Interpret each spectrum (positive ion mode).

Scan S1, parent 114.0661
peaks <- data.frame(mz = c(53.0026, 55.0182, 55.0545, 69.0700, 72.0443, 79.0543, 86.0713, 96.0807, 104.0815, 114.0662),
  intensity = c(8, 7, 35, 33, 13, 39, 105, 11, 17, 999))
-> Tentatively Creatinine, CN1CC(=O)NC1=N (C4H7N3O, [M+H]+). RT = 1.2 min

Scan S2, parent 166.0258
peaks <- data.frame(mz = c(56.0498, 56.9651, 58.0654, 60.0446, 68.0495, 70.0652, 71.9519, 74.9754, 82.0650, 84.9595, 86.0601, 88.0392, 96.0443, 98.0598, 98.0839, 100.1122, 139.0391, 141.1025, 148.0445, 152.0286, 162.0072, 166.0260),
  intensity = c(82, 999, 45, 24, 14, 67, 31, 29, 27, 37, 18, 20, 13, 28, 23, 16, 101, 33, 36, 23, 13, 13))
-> Probably not a sample metabolite as such: calcium adduct ion, CaC2H10N2O4+. Confidence 0.54. RT = 1.3 min

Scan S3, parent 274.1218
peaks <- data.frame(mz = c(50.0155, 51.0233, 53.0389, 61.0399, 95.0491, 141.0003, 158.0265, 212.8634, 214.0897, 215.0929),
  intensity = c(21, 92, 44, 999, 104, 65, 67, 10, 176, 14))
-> Tentative formulas, best first: C11H20N3O3S+ (93% of fragment height). If right, neutral C11H19N3O3S, [M+H]+. Assuming C11H20N3O3S+: main product ions: 214.0897 C10H16NO2S+, 158.0265 C6H8NO2S+, 141.0003 C6H5O2S+, 95.0491 C6H7O+, 53.0389 C4H5+, 51.0233 C4H3+. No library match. RT = 1.3 min

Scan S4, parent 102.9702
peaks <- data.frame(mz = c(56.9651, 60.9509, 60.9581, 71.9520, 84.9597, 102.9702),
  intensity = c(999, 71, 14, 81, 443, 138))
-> Reads as inorganic or metal-containing ion. Confidence 0.80. RT = 1.1 min

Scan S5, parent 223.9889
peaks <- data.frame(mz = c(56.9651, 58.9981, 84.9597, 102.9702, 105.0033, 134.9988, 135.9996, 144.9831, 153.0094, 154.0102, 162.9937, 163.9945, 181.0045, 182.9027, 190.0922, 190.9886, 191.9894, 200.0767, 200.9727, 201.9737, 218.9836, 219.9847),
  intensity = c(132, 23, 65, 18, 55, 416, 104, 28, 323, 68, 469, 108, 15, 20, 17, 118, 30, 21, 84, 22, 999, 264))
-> Reads as inorganic or metal-containing ion. This scan alone may not settle the call. Confidence 0.78. RT = 1.1 min

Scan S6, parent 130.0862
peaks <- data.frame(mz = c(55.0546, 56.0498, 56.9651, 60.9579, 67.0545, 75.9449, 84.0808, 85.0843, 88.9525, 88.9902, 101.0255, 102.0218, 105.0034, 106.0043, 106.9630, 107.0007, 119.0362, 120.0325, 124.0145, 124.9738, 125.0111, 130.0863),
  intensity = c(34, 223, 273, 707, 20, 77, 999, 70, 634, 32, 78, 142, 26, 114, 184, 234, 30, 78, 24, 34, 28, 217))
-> Likely Pipecolic acid, O=C(O)C1CCCCN1 (C6H11NO2, [M+H]+). Some main peaks are unassigned, so the spectrum may be mixed. RT = 1.1 min

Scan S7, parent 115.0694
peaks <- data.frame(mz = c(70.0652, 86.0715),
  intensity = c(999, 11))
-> The ion is C4H8N3O+. What was isolated is the M+1 isotope of that ion. RT = 1.3 min

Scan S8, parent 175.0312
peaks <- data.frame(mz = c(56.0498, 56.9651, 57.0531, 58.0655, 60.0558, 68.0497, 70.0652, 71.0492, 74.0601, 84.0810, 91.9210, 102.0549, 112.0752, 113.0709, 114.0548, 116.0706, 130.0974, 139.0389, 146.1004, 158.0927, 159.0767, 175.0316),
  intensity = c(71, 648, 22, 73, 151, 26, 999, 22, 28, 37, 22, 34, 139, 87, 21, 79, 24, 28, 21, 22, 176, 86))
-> No formula scored well. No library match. RT = 1.3 min

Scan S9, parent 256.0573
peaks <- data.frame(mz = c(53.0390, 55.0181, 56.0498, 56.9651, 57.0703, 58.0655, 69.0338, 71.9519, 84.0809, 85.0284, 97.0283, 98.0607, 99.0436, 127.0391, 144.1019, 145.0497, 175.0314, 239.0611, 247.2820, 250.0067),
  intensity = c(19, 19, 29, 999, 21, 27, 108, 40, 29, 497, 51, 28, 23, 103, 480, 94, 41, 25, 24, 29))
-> Fragments with one fitting formula: 144.1019 C7H14NO2+, 127.0391 C6H7O3+, 97.0283 C5H5O2+, 85.0284 C4H5O2+, 69.0338 C4H5O+. No formula scored well. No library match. RT = 1.3 min

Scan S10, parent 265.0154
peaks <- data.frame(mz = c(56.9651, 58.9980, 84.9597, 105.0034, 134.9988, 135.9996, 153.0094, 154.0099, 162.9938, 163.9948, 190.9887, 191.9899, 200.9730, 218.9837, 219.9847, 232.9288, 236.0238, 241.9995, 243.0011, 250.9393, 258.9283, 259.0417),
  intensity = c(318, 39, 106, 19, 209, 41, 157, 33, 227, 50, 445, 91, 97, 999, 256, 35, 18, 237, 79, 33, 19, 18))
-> Reads as metal adduct ion. Confidence 0.56. RT = 1.1 min

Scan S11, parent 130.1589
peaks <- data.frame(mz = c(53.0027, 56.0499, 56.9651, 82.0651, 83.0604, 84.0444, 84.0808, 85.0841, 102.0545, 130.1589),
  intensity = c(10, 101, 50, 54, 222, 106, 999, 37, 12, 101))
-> Ion formula probably C8H20N+. Some main peaks are unassigned, so the spectrum may be mixed. RT = 1.3 min

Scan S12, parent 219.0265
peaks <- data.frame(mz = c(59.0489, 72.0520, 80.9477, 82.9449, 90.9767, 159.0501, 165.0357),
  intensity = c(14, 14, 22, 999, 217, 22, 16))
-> Reads as inorganic or metal-containing ion. This scan alone may not settle the call. Confidence 0.70. RT = 1.2 min

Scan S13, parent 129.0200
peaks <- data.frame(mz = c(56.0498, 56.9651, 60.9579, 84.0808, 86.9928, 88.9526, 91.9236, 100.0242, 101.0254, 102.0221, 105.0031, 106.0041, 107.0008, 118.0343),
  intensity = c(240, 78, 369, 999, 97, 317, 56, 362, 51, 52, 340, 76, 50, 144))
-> Neutral losses: C5H8 to 60.9579. No formula scored well. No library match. RT = 1.1 min

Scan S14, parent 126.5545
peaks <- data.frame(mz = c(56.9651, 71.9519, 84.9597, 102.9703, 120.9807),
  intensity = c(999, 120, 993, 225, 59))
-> Reads as inorganic or metal-containing ion. Confidence 0.80. RT = 1.1 min

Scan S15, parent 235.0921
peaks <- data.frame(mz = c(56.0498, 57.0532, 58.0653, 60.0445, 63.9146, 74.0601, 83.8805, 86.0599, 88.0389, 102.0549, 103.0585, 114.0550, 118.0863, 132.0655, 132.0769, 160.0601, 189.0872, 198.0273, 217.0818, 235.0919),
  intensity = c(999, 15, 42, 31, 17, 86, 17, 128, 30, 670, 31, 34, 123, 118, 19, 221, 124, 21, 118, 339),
  ann = c("C3H6N+ (loss of C5H9NO6)", NA, "C3H8N+ (loss of C5H7NO6)", NA, NA, "C3H8NO+ (loss of C5H7NO5)", NA, "C4H8NO+ (loss of C4H7NO5)", NA, "C4H8NO2+ from *CCNCC(=O)O", NA, NA, "C5H12NO2+ (loss of C3H3NO4)", "C5H10NO3+ (loss of C3H5NO3)", NA, "C6H10NO4+ from *CCN(CC(=O)O)CC(=O)O", "C7H13N2O4+ (loss of CH2O2)", NA, "C8H13N2O5+ (loss of H2O)", "C8H15N2O6+ precursor"))
-> Likely Ethylenediaminetriacetic acid, O=C(O)CNCCN(CC(=O)O)CC(=O)O (C8H14N2O6, [M+H]+). Likely class: Carboxylic acids and derivatives. Confidence 0.71. RT = 1.3 min.
Possible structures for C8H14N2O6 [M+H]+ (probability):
- Ethylenediaminetriacetic acid, O=C(O)CNCCN(CC(=O)O)CC(=O)O 71%
- none of these 29%

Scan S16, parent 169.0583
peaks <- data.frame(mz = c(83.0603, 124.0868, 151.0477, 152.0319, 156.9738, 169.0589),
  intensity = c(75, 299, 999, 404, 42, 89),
  ann = c("C4H7N2+ (loss of CH3NaO3)", NA, "C5H8N2NaO2+ (loss of H2O)", "C5H7NNaO3+ (loss of NH3)", NA, "C5H10N2NaO3+ precursor"))
-> [M+Na]+ of C5H10N2O3; probably Glutamine, NC(=O)CCC(N)C(=O)O or a near isomer. Confidence 0.81. RT = 1.2 min.
Possible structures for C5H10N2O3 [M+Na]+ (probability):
- Glutamine, NC(=O)CCC(N)C(=O)O 44%
- Isoglutamine, NC(=O)C(N)CCC(=O)O 5%
- 4-amino-2-(aminomethyl)-4-oxobutanoic acid, NCC(CC(N)=O)C(=O)O 3%
- none of these 48%

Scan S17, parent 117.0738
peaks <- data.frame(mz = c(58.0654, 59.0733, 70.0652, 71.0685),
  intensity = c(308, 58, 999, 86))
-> Likely Proline, O=C(O)C1CCCN1 (C5H9NO2, [M+H]+). Likely class: Carboxylic acids and derivatives. What was isolated is the M+1 isotope of that ion. Confidence 0.85. RT = 1.3 min

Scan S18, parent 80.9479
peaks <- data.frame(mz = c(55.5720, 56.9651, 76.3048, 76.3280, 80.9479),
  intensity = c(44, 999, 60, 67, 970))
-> Reads as inorganic or metal-containing ion. This scan alone may not settle the call. Confidence 0.77. RT = 1.1 min

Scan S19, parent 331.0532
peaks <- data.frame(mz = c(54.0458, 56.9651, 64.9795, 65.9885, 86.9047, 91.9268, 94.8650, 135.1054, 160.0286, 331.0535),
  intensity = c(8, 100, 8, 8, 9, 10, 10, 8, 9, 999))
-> Reads as inorganic or metal-containing ion. Confidence 0.65. RT = 1.3 min

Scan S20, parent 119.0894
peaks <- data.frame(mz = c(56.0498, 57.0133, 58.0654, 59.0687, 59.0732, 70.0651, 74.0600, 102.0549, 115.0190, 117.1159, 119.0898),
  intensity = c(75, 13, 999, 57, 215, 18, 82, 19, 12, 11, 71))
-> The ion is C5H12NO2+. What was isolated is the M+1 isotope of that ion. Confidence 0.98. RT = 1.3 min

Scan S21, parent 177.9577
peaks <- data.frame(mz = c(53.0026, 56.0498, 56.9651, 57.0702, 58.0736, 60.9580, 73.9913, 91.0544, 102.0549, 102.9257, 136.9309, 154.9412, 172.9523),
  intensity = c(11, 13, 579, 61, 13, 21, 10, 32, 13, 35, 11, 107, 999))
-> Reads as inorganic or metal-containing ion. Confidence 0.80. RT = 1.1 min

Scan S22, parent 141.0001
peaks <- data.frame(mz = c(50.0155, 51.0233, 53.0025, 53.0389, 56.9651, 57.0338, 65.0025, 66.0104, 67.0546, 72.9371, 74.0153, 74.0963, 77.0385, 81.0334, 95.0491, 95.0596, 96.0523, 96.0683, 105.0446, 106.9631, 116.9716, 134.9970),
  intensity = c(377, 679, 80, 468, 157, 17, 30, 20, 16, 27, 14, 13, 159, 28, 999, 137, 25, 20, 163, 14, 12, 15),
  ann = c("C4H2+•", "C4H3+ (loss of C2H2O2S)", "C3HO+ (loss of C3H4OS)", "C4H5+ (loss of C2O2S)", NA, NA, NA, NA, NA, NA, NA, NA, "C6H5+ (loss of O2S)", NA, NA, NA, NA, NA, NA, NA, NA, NA))
-> The ion is C6H5O2S+. Likely class: Benzene and substituted derivatives. Confidence 1.00. RT = 1.3 min

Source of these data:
Organism: Homo sapiens
MS platform: Q Exactive
Study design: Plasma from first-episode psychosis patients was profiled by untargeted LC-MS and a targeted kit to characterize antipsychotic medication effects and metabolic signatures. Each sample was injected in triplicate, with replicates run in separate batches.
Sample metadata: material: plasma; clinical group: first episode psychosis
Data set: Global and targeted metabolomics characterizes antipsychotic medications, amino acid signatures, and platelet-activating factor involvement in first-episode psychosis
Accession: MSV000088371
